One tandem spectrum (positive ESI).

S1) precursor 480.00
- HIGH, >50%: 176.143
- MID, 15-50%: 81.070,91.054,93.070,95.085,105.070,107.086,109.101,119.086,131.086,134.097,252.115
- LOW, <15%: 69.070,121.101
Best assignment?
Likely inorganic or metal-containing ion. A better scan would help confirm this. Confidence 0.78. RT 1472 s.

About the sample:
Organism listed for the study: Water
Preparation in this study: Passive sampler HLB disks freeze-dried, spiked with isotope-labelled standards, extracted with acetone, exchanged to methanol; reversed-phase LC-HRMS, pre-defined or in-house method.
Sample: material: river water passive sampler extract; method: pre-defined method, reversed-phase LC-HRMS
